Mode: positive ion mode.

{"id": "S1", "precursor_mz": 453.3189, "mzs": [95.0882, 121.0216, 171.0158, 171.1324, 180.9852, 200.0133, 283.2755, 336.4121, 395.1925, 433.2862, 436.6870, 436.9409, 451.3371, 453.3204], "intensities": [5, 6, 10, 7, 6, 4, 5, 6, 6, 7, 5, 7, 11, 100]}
Ion formula probably C24H46NaO6+. A better scan would help confirm this. tR 8.0 min.

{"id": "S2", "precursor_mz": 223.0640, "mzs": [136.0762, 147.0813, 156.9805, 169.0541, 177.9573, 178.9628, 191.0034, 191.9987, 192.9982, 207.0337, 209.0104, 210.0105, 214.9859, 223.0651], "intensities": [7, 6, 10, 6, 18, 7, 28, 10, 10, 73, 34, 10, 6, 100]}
Ion formula probably C9H19S3+. A better scan would help confirm this. tR 8.1 min.

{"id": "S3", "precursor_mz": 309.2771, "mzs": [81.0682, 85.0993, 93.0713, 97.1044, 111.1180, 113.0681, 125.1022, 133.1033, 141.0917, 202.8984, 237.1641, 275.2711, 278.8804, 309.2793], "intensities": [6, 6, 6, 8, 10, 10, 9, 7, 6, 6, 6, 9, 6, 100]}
Ion formula C20H37O2+; adduct and structure open. A better scan would help confirm this. tR 7.7 min.

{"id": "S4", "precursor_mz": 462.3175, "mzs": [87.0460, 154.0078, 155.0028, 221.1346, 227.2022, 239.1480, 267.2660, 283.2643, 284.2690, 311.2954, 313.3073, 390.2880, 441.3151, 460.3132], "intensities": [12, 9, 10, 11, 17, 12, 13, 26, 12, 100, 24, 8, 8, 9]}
Unknown. tR 8.0 min.

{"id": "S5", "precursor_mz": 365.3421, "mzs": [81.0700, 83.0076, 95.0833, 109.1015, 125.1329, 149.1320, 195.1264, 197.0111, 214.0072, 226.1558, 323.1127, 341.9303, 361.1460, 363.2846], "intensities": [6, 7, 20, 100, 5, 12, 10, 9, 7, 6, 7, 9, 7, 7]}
Ion formula probably C24H45O2+. tR 7.8 min.
Peak formulas, by exact mass: m/z 149.1320 C11H17+; m/z 125.1329 C9H17+; m/z 109.1015 C8H13+; m/z 81.0700 C6H9+

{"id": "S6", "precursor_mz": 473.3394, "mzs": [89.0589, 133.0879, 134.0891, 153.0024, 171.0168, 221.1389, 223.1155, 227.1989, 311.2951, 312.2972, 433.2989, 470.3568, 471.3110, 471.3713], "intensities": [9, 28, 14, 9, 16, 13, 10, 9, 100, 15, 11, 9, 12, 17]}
Fragments with one fitting formula: 89.0589 C4H9O2+. tR 7.9 min.

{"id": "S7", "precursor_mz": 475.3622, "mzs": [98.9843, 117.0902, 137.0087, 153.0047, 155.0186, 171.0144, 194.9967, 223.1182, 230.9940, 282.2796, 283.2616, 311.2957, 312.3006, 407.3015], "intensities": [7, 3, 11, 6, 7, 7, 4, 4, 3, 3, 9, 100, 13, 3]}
Ion formula probably C26H51O7+. tR 8.0 min.
Peak formulas, by exact mass: m/z 311.2957 C20H39O2+; m/z 283.2616 C18H35O2+; m/z 155.0186 C3H7O7+; m/z 137.0087 C3H5O6+
Candidates for C26H50O7 [M+H]+, with the chance of each: 2-[2-[2-(2-octadecanoyloxyethoxy)ethoxy]ethoxy]acetic acid, CCCCCCCCCCCCCCCCCC(=O)OCCOCCOCCOCC(=O)O, p=0.09; CCCCCCCCCCCCCCCC(CC(=O)OCC)OC1OC(C)C(O)C(O)C1O, p=0.05; something else, p=0.86

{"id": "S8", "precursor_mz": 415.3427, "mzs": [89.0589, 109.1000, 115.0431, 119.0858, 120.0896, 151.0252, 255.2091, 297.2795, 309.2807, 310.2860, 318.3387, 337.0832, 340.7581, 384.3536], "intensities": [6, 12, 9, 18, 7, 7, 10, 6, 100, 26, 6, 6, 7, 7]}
Ion formula probably C24H47O5+. A better scan would help confirm this. tR 7.8 min.

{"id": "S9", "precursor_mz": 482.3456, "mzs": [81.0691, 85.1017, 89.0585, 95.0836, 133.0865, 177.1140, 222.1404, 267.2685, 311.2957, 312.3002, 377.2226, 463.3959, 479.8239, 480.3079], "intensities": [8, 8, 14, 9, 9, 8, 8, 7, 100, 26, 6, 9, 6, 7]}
Fragments with one fitting formula: 133.0865 C6H13O3+, 89.0585 C4H9O2+, 85.1017 C6H13+, 81.0691 C6H9+. Formula candidates: C27H48NO6+ 0.21. tR 7.9 min.

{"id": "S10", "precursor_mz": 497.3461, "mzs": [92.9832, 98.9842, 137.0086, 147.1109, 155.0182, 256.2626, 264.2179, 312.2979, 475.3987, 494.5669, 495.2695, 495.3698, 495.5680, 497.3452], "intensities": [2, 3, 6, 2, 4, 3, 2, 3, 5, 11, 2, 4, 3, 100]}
Ion formula probably C28H49O7+. A better scan would help confirm this. tR 8.0 min.

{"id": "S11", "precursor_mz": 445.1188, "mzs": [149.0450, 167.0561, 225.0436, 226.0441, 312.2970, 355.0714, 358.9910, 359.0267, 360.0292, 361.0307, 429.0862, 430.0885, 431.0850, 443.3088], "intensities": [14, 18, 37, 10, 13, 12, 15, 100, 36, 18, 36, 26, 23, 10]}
Likely siloxane background ion. tR 8.1 min.

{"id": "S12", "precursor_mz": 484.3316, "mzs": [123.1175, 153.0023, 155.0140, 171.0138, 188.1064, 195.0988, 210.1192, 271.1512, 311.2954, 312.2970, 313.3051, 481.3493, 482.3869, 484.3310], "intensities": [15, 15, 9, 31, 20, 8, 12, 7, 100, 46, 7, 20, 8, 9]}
Fragments with one fitting formula: 123.1175 C9H15+. tR 7.9 min.

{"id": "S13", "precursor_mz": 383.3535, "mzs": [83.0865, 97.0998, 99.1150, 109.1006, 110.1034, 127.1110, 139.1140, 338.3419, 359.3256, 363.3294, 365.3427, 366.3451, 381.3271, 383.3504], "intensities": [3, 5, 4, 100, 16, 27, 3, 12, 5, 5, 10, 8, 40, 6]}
Ion formula probably C24H47O3+. tR 7.8 min.
Peak formulas, by exact mass: m/z 383.3504 C24H47O3+ precursor; m/z 365.3427 C24H45O2+ (loss of H2O); m/z 127.1110 C8H15O+; m/z 109.1006 C8H13+

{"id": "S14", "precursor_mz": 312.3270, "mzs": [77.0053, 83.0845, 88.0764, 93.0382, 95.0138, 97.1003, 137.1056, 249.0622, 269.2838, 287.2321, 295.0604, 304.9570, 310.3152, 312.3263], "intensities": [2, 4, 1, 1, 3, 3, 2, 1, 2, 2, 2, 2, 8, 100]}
Ion formula probably C20H42NO+. A better scan would help confirm this. tR 8.1 min.

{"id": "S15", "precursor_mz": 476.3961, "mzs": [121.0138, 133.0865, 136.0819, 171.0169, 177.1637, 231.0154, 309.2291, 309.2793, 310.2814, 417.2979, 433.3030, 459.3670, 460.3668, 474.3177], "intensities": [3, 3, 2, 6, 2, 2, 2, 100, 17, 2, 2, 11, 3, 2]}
Ion formula C26H54NO6+; adduct and structure open. Much of the strong signal is not assigned to this ion. tR 7.7 min.

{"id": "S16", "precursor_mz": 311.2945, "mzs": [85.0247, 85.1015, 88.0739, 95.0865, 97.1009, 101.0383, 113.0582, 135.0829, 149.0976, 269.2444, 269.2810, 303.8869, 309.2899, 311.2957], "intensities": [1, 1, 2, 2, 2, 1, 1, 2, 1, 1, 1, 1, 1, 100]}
Ion formula probably C20H39O2+. A better scan would help confirm this. tR 8.0 min.

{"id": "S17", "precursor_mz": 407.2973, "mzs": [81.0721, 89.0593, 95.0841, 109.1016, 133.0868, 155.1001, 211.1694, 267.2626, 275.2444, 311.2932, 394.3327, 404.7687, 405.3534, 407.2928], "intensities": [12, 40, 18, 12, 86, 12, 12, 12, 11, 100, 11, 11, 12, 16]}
Ion formula probably C21H43O7+. A better scan would help confirm this. tR 8.0 min.

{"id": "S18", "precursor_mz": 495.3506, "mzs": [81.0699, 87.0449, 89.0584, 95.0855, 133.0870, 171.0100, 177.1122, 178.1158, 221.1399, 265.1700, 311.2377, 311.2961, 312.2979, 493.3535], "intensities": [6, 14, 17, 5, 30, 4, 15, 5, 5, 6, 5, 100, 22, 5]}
Fragments with one fitting formula: 87.0449 C4H7O2+, 81.0699 C6H9+. tR 7.9 min.

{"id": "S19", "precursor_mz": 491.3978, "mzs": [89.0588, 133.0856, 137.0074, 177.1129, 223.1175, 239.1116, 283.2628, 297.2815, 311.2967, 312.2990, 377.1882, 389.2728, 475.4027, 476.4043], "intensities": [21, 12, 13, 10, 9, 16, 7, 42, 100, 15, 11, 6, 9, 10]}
Fragments with one fitting formula: 89.0588 C4H9O2+. Often a marker: 89.0588 (polyethylene glycol unit); isomers are possible. tR 7.9 min.

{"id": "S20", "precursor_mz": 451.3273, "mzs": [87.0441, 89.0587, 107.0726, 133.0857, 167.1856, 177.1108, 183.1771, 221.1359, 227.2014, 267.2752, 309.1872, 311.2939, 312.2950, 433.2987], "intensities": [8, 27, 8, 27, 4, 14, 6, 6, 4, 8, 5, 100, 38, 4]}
Fragments with one fitting formula: 89.0587 C4H9O2+, 87.0441 C4H7O2+. Often a marker: 89.0587 (polyethylene glycol unit); isomers are possible. tR 8.0 min.

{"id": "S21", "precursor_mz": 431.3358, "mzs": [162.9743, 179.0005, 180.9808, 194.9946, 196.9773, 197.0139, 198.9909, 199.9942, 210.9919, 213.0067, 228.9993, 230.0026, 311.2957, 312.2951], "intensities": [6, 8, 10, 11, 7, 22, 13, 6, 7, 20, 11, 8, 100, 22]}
Ion formula C24H47O6+; adduct and structure open. A better scan would help confirm this. tR 8.0 min.
Peak formulas, by exact mass: m/z 311.2957 C20H39O2+

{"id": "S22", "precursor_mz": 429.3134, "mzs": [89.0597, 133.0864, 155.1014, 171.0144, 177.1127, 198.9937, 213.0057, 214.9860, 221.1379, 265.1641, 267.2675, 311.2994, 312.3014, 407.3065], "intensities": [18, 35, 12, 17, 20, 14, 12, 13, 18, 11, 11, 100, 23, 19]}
Fragments with one fitting formula: 133.0864 C6H13O3+, 89.0597 C4H9O2+. Often a marker: 133.0864 (polyethylene glycol unit), 89.0597 (polyethylene glycol unit); isomers are possible. tR 8.0 min.

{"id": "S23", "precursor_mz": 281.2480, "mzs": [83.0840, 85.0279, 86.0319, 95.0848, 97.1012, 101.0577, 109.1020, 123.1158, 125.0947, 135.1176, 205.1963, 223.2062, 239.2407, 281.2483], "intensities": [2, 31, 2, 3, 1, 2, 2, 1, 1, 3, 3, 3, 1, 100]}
Likely formula C18H32O2 ([M+H]+, ion C18H33O2+). tR 7.7 min.
Peak formulas, by exact mass: m/z 281.2483 C18H33O2+ precursor; m/z 223.2062 C15H27O+ (loss of C3H6O); m/z 123.1158 C9H15+; m/z 97.1012 C7H13+; m/z 95.0848 C7H11+; m/z 85.0279 C4H5O2+
Candidates for C18H32O2 [M+H]+, with the chance of each: CCCCCCCCCCCCC1CC(=O)C=C(C)O1 (in silico), p=0.14; 5,5-dihexylcyclohexane-1,3-dione, CCCCCCC1(CCCCCC)CC(=O)CC(=O)C1, p=0.04; something else, p=0.82

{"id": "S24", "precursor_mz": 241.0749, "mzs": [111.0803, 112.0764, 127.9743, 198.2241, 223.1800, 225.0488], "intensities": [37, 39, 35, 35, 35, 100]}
Ion formula probably C9H21OS3+. This ion alone may not settle the call. tR 8.1 min.

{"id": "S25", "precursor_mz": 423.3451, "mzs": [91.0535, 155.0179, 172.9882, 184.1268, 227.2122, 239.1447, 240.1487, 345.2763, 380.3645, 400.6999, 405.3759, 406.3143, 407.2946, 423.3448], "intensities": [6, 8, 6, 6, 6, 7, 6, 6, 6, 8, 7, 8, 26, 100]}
Ion formula probably C24H48NaO4+. This ion alone may not settle the call. tR 7.8 min.

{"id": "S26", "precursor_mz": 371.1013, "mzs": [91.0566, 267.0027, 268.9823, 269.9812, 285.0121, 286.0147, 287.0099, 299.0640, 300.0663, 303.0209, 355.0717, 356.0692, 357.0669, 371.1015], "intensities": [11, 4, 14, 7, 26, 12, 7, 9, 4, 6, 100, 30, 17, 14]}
Likely siloxane background ion. tR 8.1 min.

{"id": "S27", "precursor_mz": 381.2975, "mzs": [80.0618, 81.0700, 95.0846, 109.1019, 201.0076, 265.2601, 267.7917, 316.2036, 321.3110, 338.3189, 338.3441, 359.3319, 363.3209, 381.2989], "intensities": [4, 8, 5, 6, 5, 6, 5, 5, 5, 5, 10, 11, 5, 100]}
Ion formula probably C23H41O4+. A better scan would help confirm this. tR 7.8 min.

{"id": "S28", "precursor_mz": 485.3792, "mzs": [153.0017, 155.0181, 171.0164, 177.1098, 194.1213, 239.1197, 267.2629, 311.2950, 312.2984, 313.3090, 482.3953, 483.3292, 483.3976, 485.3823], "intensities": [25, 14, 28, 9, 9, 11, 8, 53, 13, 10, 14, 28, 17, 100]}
Ion formula probably C26H54NaO6+. This ion alone may not settle the call. tR 8.0 min.

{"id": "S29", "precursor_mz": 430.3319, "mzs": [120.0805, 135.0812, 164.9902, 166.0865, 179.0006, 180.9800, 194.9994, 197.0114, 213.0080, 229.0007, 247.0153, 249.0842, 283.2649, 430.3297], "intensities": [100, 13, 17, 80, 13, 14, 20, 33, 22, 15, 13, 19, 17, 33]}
Ion formula C27H44NO3+; adduct and structure open. tR 7.7 min.

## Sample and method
Organism: Homo sapiens
Mass spectrometer: maXis
Study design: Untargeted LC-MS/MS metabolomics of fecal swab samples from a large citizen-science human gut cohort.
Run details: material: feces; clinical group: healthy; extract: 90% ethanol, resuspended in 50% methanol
Title: AmericanGut3K dataset
